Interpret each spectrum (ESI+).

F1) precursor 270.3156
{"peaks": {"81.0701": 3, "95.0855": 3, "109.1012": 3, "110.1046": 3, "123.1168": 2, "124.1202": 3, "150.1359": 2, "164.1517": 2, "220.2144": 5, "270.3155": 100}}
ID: Composition C18H40N+; not identified further. This scan alone may not settle the call. Retention time: 10.3 min.

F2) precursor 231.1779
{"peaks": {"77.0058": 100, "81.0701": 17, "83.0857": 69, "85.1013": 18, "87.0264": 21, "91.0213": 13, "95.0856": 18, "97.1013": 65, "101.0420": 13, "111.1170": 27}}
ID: Candidate ion formulas, none certain: C13H27OS+ (score 0.77, explains 84%). Top candidate: [M+H]+ of C13H26OS. If C13H27OS+: main product ions: 111.1170 C8H15+, 101.0420 C5H9S+, 97.1013 C7H13+, 95.0856 C7H11+, 91.0213 C3H7OS+, 87.0264 C4H7S+, 85.1013 C6H13+, 83.0857 C6H11+, 81.0701 C6H9+, 77.0058 C2H5OS+. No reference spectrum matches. Retention time: 10.1 min.

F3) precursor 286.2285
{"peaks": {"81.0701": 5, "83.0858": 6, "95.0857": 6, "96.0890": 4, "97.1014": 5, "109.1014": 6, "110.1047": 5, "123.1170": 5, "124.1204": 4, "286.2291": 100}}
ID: Low-mass fragments fit 123.1170 C9H15+, 109.1014 C8H13+, 97.1014 C7H13+, 95.0857 C7H11+, 83.0858 C6H11+, 81.0701 C6H9+. No formula scored well. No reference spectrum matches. Retention time: 10.6 min.

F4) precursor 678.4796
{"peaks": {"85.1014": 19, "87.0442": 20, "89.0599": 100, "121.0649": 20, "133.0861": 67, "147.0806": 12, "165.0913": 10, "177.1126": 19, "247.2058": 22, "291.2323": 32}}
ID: [M+NH4]+ of C35H64O11; a weak lead is CCCCCCCCCc1ccc(OCCOCCOCCOCCOCCOCCOCCOCCOCCOCCO)cc1 or something close to it. Likely class: Phenol ethers. Retention time: 10.7 min.
Peak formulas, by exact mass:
291.2323 = C19H31O2+
247.2058 = C17H27O+
177.1126 = C8H17O4+
165.0913 = C10H13O2+
147.0806 = C10H11O+
133.0861 = C6H13O3+
121.0649 = C8H9O+
89.0599 = C4H9O2+
87.0442 = C4H7O2+
85.1014 = C6H13+
Candidates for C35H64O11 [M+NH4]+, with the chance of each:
CCCCCCCCCc1ccc(OCCOCCOCCOCCOCCOCCOCCOCCOCCOCCO)cc1, p=18%
CCCCCCC(C)(C)c1ccc(OCCOCCOCCOCCOCCOCCOCCOCCOCCOCCO)cc1, p=14%
CC(C)CC(C)CC(C)c1ccc(OCCOCCOCCOCCOCCOCCOCCOCCOCCOCCO)cc1, p=6%
other, p=62%

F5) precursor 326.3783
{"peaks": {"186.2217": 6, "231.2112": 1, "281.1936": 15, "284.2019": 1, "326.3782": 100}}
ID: Best ion formula, uncertain: C22H48N+. Retention time: 10.3 min.

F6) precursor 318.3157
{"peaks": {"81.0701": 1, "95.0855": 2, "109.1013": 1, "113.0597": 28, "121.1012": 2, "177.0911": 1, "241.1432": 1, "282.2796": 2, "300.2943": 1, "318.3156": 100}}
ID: Low-mass fragments fit 121.1012 C9H13+, 113.0597 C6H9O2+, 95.0855 C7H11+, 81.0701 C6H9+. No formula scored well. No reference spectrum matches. Retention time: 9.5 min.

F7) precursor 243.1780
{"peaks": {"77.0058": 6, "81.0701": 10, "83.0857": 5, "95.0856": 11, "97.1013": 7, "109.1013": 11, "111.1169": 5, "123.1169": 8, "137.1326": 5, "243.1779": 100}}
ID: C14H27OS+; most likely C14H26OS as [M+H]+. No structure assigned. Retention time: 9.9 min.
Peak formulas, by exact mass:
243.1779 = C14H27OS+ precursor
137.1326 = C10H17+ loss of C4H10OS
123.1169 = C9H15+ loss of C5H12OS
111.1169 = C8H15+ loss of C6H12OS
109.1013 = C8H13+ loss of C6H14OS
97.1013 = C7H13+ loss of C7H14OS
95.0856 = C7H11+ loss of C7H16OS
83.0857 = C6H11+ loss of C8H16OS
81.0701 = C6H9+ loss of C8H18OS
77.0058 = C2H5OS+ loss of C12H22

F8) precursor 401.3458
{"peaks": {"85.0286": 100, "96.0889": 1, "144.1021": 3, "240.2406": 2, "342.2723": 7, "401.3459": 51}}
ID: Best ion formula, uncertain: C23H46NO4+. The selected precursor is its M+1 isotope peak. Retention time: 10.4 min.

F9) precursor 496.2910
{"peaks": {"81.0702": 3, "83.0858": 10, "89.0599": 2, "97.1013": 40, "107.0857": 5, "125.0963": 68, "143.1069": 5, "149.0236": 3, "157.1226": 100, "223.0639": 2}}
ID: Best ion formula, uncertain: C26H42NO8+. This scan alone may not settle the call. Retention time: 10.8 min.
Peak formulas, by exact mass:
157.1226 = C9H17O2+
143.1069 = C8H15O2+
125.0963 = C8H13O+
107.0857 = C8H11+
97.1013 = C7H13+
83.0858 = C6H11+

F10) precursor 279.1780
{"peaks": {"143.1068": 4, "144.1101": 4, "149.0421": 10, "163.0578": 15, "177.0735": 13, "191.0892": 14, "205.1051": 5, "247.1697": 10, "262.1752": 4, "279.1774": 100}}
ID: Best ion formula, uncertain: C17H27OS+. Retention time: 10.4 min.
Peak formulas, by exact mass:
279.1774 = C17H27OS+ precursor
262.1752 = C17H26S+•
205.1051 = C13H17S+ loss of C4H10O
191.0892 = C12H15S+ loss of C5H12O
177.0735 = C11H13S+ loss of C6H14O
163.0578 = C10H11S+ loss of C7H16O
149.0421 = C9H9S+ loss of C8H18O

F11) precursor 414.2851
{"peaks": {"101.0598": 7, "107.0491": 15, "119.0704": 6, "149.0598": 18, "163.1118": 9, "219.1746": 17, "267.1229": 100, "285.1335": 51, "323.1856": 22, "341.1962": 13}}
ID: Composition C22H40NO6+; not identified further. Some main peaks are unassigned, so the spectrum may be mixed. Retention time: 9.4 min.

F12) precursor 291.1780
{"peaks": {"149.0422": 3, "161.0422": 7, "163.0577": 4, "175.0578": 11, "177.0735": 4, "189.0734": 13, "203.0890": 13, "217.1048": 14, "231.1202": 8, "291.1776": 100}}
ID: Best ion formula, uncertain: C18H27OS+. Retention time: 10.5 min.
Peak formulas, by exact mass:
291.1776 = C18H27OS+ precursor
231.1202 = C15H19S+ loss of C3H8O
217.1048 = C14H17S+ loss of C4H10O
203.0890 = C13H15S+ loss of C5H12O
189.0734 = C12H13S+ loss of C6H14O
177.0735 = C11H13S+ loss of C7H14O
175.0578 = C11H11S+ loss of C7H16O
163.0577 = C10H11S+ loss of C8H16O
161.0422 = C10H9S+ loss of C8H18O
149.0422 = C9H9S+ loss of C9H18O

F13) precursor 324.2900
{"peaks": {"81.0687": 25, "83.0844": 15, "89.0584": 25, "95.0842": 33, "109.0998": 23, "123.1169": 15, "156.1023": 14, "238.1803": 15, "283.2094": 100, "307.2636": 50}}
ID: Composition C20H38NO2+; not identified further. This scan alone may not settle the call. Retention time: 10.7 min.

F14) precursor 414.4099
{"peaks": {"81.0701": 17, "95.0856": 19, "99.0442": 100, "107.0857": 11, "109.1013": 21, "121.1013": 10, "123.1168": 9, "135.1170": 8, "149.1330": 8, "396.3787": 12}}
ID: Low-mass fragments fit 149.1330 C11H17+, 135.1170 C10H15+, 123.1168 C9H15+, 121.1013 C9H13+, 109.1013 C8H13+, 107.0857 C8H11+, 99.0442 C5H7O2+, 95.0856 C7H11+, 81.0701 C6H9+. No formula scored well. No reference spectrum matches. Retention time: 10.4 min.

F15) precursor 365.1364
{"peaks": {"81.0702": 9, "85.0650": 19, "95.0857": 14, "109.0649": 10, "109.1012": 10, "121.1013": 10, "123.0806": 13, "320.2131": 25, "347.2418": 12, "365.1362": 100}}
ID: C20H22NaO5+; most likely C20H22O5 as [M+Na]+. No structure assigned. Retention time: 10.5 min.
Peak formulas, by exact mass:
365.1362 = C20H22NaO5+ precursor
123.0806 = C8H11O+
121.1013 = C9H13+
109.1012 = C8H13+
109.0649 = C7H9O+
95.0857 = C7H11+
85.0650 = C5H9O+
81.0702 = C6H9+

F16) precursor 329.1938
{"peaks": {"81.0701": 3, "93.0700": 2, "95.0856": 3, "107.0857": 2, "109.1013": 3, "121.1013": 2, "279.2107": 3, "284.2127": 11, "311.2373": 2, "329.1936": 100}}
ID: Low-mass fragments fit 121.1013 C9H13+, 109.1013 C8H13+, 107.0857 C8H11+, 95.0856 C7H11+, 93.0700 C7H9+, 81.0701 C6H9+. No formula scored well. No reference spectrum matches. Retention time: 10.7 min.

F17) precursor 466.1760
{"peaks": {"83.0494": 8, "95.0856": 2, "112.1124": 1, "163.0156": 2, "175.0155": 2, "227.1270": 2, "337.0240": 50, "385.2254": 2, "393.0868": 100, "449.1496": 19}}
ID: Losses from the precursor: NH3 to 449.1496. Low-mass fragments fit 83.0494 C5H7O+. No formula scored well. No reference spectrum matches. Retention time: 9.1 min.

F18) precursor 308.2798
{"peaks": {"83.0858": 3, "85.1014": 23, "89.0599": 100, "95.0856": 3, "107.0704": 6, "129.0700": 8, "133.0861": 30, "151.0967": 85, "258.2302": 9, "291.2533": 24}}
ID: [M+NH4]+ of C16H34O4; a weak lead is 2-[2-(2-decoxyethoxy)ethoxy]ethanol, CCCCCCCCCCOCCOCCOCCO or something close to it. Likely class: Organooxygen compounds. Retention time: 10.5 min.
Peak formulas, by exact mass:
291.2533 = C16H35O4+ loss of NH3
151.0967 = C6H15O4+ loss of C10H23N
107.0704 = C4H11O3+
85.1014 = C6H13+
Candidates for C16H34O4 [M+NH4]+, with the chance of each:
2-[2-(2-decoxyethoxy)ethoxy]ethanol, CCCCCCCCCCOCCOCCOCCO, p=55%
2-[2-[2-(8-methylnonoxy)ethoxy]ethoxy]ethanol, CC(C)CCCCCCCOCCOCCOCCO, p=11%
other, p=34%

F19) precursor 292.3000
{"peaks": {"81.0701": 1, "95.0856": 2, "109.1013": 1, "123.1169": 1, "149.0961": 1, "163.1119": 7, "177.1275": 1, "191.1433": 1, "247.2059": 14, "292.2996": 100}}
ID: Low-mass fragments fit 123.1169 C9H15+, 109.1013 C8H13+, 95.0856 C7H11+, 81.0701 C6H9+. No formula scored well. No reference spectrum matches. Retention time: 9.0 min.

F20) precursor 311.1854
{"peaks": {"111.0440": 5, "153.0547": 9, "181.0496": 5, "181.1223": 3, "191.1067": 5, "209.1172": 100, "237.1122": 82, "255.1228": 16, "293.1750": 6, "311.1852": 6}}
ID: C17H27O5+; most likely C17H26O5 as [M+H]+. No structure assigned. Retention time: 9.4 min.
Peak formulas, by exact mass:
311.1852 = C17H27O5+ precursor
293.1750 = C17H25O4+ loss of H2O
255.1228 = C13H19O5+ loss of C4H8
237.1122 = C13H17O4+ loss of C4H10O
209.1172 = C12H17O3+ loss of C5H10O2
191.1067 = C12H15O2+ loss of C5H12O3
181.0496 = C9H9O4+ loss of C8H18O
153.0547 = C8H9O3+ loss of C9H18O2
111.0440 = C6H7O2+

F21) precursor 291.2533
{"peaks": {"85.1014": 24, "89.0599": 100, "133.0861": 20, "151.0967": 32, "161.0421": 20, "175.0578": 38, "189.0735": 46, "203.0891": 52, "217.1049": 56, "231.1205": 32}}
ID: [M+H]+ of C16H34O4; a weak lead is 2-[2-(2-decoxyethoxy)ethoxy]ethanol, CCCCCCCCCCOCCOCCOCCO or something close to it. Retention time: 10.5 min.

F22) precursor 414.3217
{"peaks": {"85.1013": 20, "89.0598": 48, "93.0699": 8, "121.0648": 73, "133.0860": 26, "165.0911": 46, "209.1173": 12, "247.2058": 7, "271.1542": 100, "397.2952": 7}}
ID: C23H44NO5+; most likely C23H40O5 as [M+NH4]+. No structure assigned. Retention time: 10.8 min.
Peak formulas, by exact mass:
397.2952 = C23H41O5+ loss of NH3
271.1542 = C14H23O5+ loss of C9H21N
209.1173 = C12H17O3+
165.0911 = C10H13O2+
121.0648 = C8H9O+
93.0699 = C7H9+
85.1013 = C6H13+
Candidates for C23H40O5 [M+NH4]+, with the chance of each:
CCCCCCC(C)(C)c1ccc(OCCOCCOCCOCCO)cc1, p=30%
other, p=70%

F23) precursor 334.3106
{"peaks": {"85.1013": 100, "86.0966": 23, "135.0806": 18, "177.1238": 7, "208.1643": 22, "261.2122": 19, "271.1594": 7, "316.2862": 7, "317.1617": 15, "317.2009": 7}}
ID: Best ion formula, uncertain: C22H40NO+. Retention time: 9.5 min.
Peak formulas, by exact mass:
135.0806 = C9H11O+ loss of C13H29N
86.0966 = C5H12N+
85.1013 = C6H13+

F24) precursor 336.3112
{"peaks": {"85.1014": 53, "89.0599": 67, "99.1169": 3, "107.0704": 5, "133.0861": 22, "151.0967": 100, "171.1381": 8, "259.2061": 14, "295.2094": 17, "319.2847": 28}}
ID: [M+NH4]+ of C18H38O4; probably Triethylene Glycol Monododecyl Ether, CCCCCCCCCCCCOCCOCCOCCO or a near isomer. Likely class: Organooxygen compounds. Retention time: 10.7 min.
Peak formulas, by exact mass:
319.2847 = C18H39O4+ loss of NH3
171.1381 = C10H19O2+ loss of C8H23NO2
151.0967 = C6H15O4+ loss of C12H27N
107.0704 = C4H11O3+
85.1014 = C6H13+
Candidates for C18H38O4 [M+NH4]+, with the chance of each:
Triethylene Glycol Monododecyl Ether, CCCCCCCCCCCCOCCOCCOCCO, p=72%
2-[2-[2-(10-methylundecoxy)ethoxy]ethoxy]ethanol, CC(C)CCCCCCCCCOCCOCCOCCO, p=6%
2-[2-[2-(3-methylundecoxy)ethoxy]ethoxy]ethanol, CCCCCCCCC(C)CCOCCOCCOCCO, p=5%
2-[2-[2-(9-methylundecoxy)ethoxy]ethoxy]ethanol, CCC(C)CCCCCCCCOCCOCCOCCO, p=4%
2-[2-[2-(5-methylundecoxy)ethoxy]ethoxy]ethanol, CCCCCCC(C)CCCCOCCOCCOCCO, p=3%
other, p=10%

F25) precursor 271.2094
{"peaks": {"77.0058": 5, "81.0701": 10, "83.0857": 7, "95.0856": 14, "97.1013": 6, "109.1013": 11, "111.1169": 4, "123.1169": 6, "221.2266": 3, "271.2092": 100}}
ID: C16H31OS+; most likely C16H30OS as [M+H]+. No structure assigned. Retention time: 10.7 min.
Peak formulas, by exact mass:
271.2092 = C16H31OS+ precursor
221.2266 = C16H29+ loss of H2OS
123.1169 = C9H15+ loss of C7H16OS
111.1169 = C8H15+ loss of C8H16OS
109.1013 = C8H13+ loss of C8H18OS
97.1013 = C7H13+ loss of C9H18OS
95.0856 = C7H11+ loss of C9H20OS
83.0857 = C6H11+ loss of C10H20OS
81.0701 = C6H9+ loss of C10H22OS
77.0058 = C2H5OS+ loss of C14H26

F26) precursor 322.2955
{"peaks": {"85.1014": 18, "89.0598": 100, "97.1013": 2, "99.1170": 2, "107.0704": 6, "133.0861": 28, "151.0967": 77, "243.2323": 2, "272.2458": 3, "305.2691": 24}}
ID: [M+NH4]+ of C17H36O4; a weak lead is 2-[2-(2-undecoxyethoxy)ethoxy]ethanol, CCCCCCCCCCCOCCOCCOCCO or something close to it. Likely class: Organooxygen compounds. Retention time: 10.7 min.
Peak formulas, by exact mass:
305.2691 = C17H37O4+ loss of NH3
151.0967 = C6H15O4+ loss of C11H25N
107.0704 = C4H11O3+
85.1014 = C6H13+
Candidates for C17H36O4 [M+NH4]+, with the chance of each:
2-[2-(2-undecoxyethoxy)ethoxy]ethanol, CCCCCCCCCCCOCCOCCOCCO, p=69%
2-[2-[2-(9-methyldecoxy)ethoxy]ethoxy]ethanol, CC(C)CCCCCCCCOCCOCCOCCO, p=7%
other, p=24%

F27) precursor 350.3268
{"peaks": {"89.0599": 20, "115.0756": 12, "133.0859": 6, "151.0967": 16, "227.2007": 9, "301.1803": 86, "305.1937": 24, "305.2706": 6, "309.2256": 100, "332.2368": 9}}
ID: Best ion formula, uncertain: C19H44NO4+. Retention time: 10.8 min.

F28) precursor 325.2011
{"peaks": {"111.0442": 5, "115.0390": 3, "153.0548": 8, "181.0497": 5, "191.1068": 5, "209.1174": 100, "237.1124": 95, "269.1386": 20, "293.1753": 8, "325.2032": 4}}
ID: C18H29O5+; most likely C18H28O5 as [M+H]+. No structure assigned. Retention time: 10.2 min.
Peak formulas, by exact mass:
325.2032 = C18H29O5+ precursor
293.1753 = C17H25O4+ loss of CH4O
269.1386 = C14H21O5+ loss of C4H8
237.1124 = C13H17O4+ loss of C5H12O
209.1174 = C12H17O3+ loss of C6H12O2
191.1068 = C12H15O2+ loss of C6H14O3
181.0497 = C9H9O4+ loss of C9H20O
153.0548 = C8H9O3+ loss of C10H20O2
111.0442 = C6H7O2+

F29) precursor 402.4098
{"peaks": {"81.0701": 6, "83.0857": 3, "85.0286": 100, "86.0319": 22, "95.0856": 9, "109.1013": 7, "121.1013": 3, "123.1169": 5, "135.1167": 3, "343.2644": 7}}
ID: Low-mass fragments fit 109.1013 C8H13+, 95.0856 C7H11+, 85.0286 C4H5O2+, 81.0701 C6H9+. No formula scored well. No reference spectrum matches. Retention time: 10.4 min.

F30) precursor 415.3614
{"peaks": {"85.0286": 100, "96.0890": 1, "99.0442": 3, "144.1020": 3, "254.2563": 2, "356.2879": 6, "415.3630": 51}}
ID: Probably CAR 17:0, C24H48NO4, as [M]+. The selected precursor is its M+1 isotope peak. Retention time: 10.3 min.

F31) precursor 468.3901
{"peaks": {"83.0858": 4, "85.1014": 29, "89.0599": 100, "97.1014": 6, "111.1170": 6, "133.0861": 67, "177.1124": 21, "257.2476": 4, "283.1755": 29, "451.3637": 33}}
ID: C24H54NO7+; most likely C24H50O7 as [M+NH4]+. No structure assigned. Likely class: Organooxygen compounds. Retention time: 10.7 min.
Peak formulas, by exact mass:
451.3637 = C24H51O7+ loss of NH3
283.1755 = C12H27O7+ loss of C12H27N
257.2476 = C16H33O2+
111.1170 = C8H15+
97.1014 = C7H13+
85.1014 = C6H13+
83.0858 = C6H11+
Candidates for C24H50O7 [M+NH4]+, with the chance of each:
Hexaethylene glycol monododecyl ether, CCCCCCCCCCCCOCCOCCOCCOCCOCCOCCO, p=38%
CCCCCCCCCCC(C)OCCOCCOCCOCCOCCOCCO (in silico), p=5%
other, p=57%

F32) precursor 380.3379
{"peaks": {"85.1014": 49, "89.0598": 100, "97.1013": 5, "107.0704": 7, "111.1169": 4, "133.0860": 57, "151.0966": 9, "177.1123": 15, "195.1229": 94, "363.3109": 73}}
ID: Losses from the precursor: NH3 to 363.3109. Low-mass fragments fit 151.0966 C6H15O4+, 133.0860 C6H13O3+, 107.0704 C4H11O3+, 89.0598 C4H9O2+, 85.1014 C6H13+. No formula scored well. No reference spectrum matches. Retention time: 10.7 min.

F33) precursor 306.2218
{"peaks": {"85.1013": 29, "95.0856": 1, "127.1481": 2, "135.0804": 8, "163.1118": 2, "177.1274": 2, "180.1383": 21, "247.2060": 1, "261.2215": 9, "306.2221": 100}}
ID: Low-mass fragments fit 127.1481 C9H19+, 85.1013 C6H13+. No formula scored well. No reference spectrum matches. Retention time: 9.2 min.

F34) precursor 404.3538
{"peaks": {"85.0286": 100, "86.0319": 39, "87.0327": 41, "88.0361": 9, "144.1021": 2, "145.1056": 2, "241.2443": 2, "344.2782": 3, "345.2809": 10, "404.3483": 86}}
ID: Losses from the precursor: C3H9N to 345.2809. Low-mass fragments fit 85.0286 C4H5O2+. No formula scored well. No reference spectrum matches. Retention time: 10.1 min.

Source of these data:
Source given for the study: environmental samples
Acquired on: Q Exactive
Study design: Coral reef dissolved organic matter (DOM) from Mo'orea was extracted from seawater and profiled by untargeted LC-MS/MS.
Method: Q Exactive LC-MS/MS, PPL extract
Setting: coral reef, Mo'orea
Material: seawater DOM (PPL extract)
Dataset: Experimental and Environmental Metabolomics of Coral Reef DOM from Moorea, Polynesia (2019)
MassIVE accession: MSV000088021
